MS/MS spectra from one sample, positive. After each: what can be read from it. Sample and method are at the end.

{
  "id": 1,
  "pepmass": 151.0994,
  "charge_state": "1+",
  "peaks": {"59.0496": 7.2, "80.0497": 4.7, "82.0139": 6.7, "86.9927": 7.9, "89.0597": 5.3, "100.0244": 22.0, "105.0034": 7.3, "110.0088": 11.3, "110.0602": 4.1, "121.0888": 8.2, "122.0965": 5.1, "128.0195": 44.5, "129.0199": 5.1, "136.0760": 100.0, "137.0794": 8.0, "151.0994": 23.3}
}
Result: Small ions: 136.0760 C8H10NO+, 122.0965 C8H12N+. No formula scored well. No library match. tR 0.8 min.

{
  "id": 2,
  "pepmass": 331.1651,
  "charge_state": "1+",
  "peaks": {"70.0654": [5.6, "C4H8N+"], "72.0810": [50.7, "C4H10N+"], "81.0337": [5.4, "C5H5O+"], "86.0965": [11.8, "C5H12N+"], "96.0445": [8.1, "C5H6NO+"], "116.0708": [11.0, "C5H10NO2+"], "123.0442": [75.8, "C7H7O2+"], "137.0600": [7.0, "C8H9O2+"], "149.0599": [25.0, "C9H9O2+"], "159.0763": [7.9, "C6H11N2O3+"], "161.0598": [9.2, "C10H9O2+"], "165.0547": [60.9, "C9H9O3+"], "166.0585": 4.9, "236.1281": [100.0, "C13H18NO3+ loss of C5H5NO"], "237.1321": 13.8, "279.1023": 4.1, "297.1120": 14.7, "331.1650": [76.2, "C18H23N2O4+ (precursor)"]}
}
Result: Best ion formula, uncertain: C18H23N2O4+. (p = 0.73). tR 0.9 min.

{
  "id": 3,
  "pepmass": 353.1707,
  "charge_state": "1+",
  "peaks": {"81.0338": [7.1, "C5H5O+"], "91.8881": 6.1, "100.0759": [11.1, "C5H10NO+"], "101.0598": [29.0, "C5H9O2+"], "118.0864": [100.0, "C5H12NO2+"], "119.0898": 6.2, "120.0812": [11.5, "C8H10N+"], "121.0652": [6.5, "C8H9O+"], "148.0608": [10.4, "C5H10NO4+"], "148.0760": [9.1, "C9H10NO+"], "177.1027": [9.2, "C10H13N2O+"], "178.9621": 4.3, "193.8669": 4.4, "194.0814": [22.3, "C10H12NO3+"], "207.1139": [5.5, "C11H15N2O2+"], "236.0913": [27.3, "C12H14NO4+"], "252.9398": 4.3, "273.0130": 4.1, "353.1704": [39.7, "C17H25N2O6+ (precursor)"]}
}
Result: Best ion formula, uncertain: C17H25N2O6+. Another ion of the same compound would help confirm this. (p = 0.60). tR 0.9 min.

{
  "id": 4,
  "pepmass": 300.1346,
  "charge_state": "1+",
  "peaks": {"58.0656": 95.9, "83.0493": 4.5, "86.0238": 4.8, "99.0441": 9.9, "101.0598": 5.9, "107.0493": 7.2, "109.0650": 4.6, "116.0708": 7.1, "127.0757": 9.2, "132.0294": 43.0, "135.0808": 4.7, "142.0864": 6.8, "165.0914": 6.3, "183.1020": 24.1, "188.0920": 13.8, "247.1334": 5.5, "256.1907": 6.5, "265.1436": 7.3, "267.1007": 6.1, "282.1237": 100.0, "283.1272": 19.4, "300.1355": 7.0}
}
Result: Neutral losses: H2O to 282.1237. Small ions: 165.0914 C10H13O2+, 142.0864 C7H12NO2+, 127.0757 C7H11O2+, 116.0708 C5H10NO2+, 107.0493 C7H7O+, 101.0598 C5H9O2+, 99.0441 C5H7O2+, 58.0656 C3H8N+. No formula scored well. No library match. tR 2.9 min.

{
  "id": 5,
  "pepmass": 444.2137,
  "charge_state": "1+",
  "peaks": {"55.0548": [5.6, "C4H7+"], "72.0810": [19.6, "C4H10N+"], "86.0967": [6.8, "C5H12N+"], "89.0599": 6.5, "98.0601": [46.5, "C5H8NO+"], "107.0493": [20.7, "C7H7O+"], "115.0868": [100.0, "C5H11N2O+"], "132.1134": [9.4, "C5H14N3O+"], "147.0443": [8.6, "C9H7O2+"], "180.1027": [6.7, "C10H14NO2+"], "189.0551": [16.0, "C11H9O3+"], "225.0911": [49.0, "C15H13O2+"], "226.0943": 10.2, "253.0861": [16.5, "C16H13O3+"], "267.1017": [63.0, "C17H15O3+"], "268.1053": 13.6, "285.1122": [35.9, "C17H17O4+"], "286.1157": 6.2, "295.0967": [28.3, "C18H15O4+"], "301.1555": [5.5, "C17H21N2O3+"], "427.1864": [50.4, "C23H27N2O6+ loss of NH3"], "428.1891": 13.1}
}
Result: Best ion formula, uncertain: C23H30N3O6+. (p = 0.84). tR 3.1 min.

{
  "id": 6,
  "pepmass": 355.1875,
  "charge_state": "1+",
  "peaks": {"67.0546": [9.6, "C5H7+"], "71.0495": [4.9, "C4H7O+"], "81.0701": [10.8, "C6H9+"], "91.0543": [4.9, "C7H7+"], "93.0700": [9.5, "C7H9+"], "95.0855": [8.9, "C7H11+"], "107.0857": [4.6, "C8H11+"], "109.0650": [6.3, "C7H9O+"], "115.0504": 29.4, "121.1013": [5.4, "C9H13+"], "125.0713": 7.9, "133.1015": [5.7, "C10H13+"], "135.1170": [4.6, "C10H15+"], "149.1328": [5.1, "C11H17+"], "153.0661": 21.0, "155.1069": [4.6, "C9H15O2+"], "159.1169": [17.9, "C12H15+"], "177.1277": [100.0, "C12H17O+"], "178.1311": 14.5, "195.1385": [7.5, "C12H19O2+"], "337.1761": 30.2, "338.1797": 6.5}
}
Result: Best ion formula, uncertain: C20H28NaO4+. The call may need more than this one scan. (p = 0.52). tR 3.7 min.

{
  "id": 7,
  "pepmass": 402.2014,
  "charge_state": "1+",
  "peaks": {"55.0547": [7.5, "C4H7+"], "70.0654": [31.1, "C4H8N+"], "81.0700": [6.9, "C6H9+"], "83.0856": [16.6, "C6H11+"], "86.0965": [24.1, "C5H12N+"], "95.0855": [6.0, "C7H11+"], "97.1011": [10.2, "C7H13+"], "99.0442": [5.1, "C5H7O2+"], "107.0856": [7.7, "C8H11+"], "111.0806": [7.3, "C7H11O+"], "116.0707": [95.0, "C5H10NO2+"], "117.0742": 4.8, "120.0809": [7.3, "C8H10N+"], "125.0965": [9.1, "C8H13O+"], "146.0601": [13.2, "C9H8NO+"], "227.1275": [5.4, "C12H19O4+"], "231.1492": [44.8, "C14H19N2O+"], "232.1527": 7.0, "259.1441": [100.0, "C15H19N2O2+"], "260.1476": 17.7, "287.1390": [12.3, "C16H19N2O3+"], "402.2010": [12.4, "C21H28N3O5+ (precursor)"]}
}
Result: C21H28N3O5+; most likely C21H27N3O5 as [M+H]+. No structure assigned. Likely class: Carboxylic acids and derivatives. (p = 0.85). tR 3.8 min.
